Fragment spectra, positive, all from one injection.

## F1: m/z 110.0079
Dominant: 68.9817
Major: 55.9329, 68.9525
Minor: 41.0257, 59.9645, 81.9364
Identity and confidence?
Likely inorganic or metal-containing ion. Estimated probability 0.80. Elutes at 0.2 min.

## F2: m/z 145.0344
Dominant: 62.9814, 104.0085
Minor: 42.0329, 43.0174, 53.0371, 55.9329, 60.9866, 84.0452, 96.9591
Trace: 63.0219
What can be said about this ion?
Likely inorganic or metal-containing ion. A better scan would help confirm this. Estimated probability 0.68. Elutes at 0.2 min.

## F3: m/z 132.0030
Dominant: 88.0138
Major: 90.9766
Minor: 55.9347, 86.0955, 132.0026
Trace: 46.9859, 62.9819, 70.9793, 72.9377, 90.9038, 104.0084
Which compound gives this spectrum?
Likely inorganic or metal-containing ion. A better scan would help confirm this. Estimated probability 0.78. Elutes at 0.1 min.

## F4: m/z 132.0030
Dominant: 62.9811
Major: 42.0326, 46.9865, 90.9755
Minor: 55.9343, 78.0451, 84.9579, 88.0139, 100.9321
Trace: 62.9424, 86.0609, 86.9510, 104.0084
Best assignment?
Likely inorganic or metal-containing ion. Estimated probability 0.80. Elutes at 0.1 min.

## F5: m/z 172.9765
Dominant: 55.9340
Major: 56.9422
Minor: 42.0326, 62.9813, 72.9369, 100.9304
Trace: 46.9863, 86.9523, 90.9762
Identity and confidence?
Likely inorganic or metal-containing ion. Estimated probability 0.80. Elutes at 0.1 min.

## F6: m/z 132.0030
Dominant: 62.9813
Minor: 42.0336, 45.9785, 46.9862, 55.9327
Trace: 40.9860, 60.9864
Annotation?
Likely inorganic or metal-containing ion. Estimated probability 0.80. Elutes at 0.1 min.

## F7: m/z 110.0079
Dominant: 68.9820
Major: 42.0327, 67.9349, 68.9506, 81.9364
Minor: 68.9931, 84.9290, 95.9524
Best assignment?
Likely inorganic or metal-containing ion. Estimated probability 0.80. Elutes at 0.1 min.

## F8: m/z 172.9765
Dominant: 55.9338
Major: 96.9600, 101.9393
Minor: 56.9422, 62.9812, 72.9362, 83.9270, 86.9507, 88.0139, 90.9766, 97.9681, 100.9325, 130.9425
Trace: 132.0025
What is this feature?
Likely inorganic or metal-containing ion. Estimated probability 0.80. Elutes at 0.1 min.

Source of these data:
Sample origin: Penicillium atrosanguineum
MS platform: 6545 Q-TOF LC/MS
Study design: Wild type Penicillium species were grown on different media to find what triggers production of the pigment phoenicin. Runs cover several media for P. atrosanguineum, and CY30 versus CY90 media for four species.
Extract: methanol 1:1
Genotype: wild type
Strain: 34669
Medium: YES
Time: 11 days
Data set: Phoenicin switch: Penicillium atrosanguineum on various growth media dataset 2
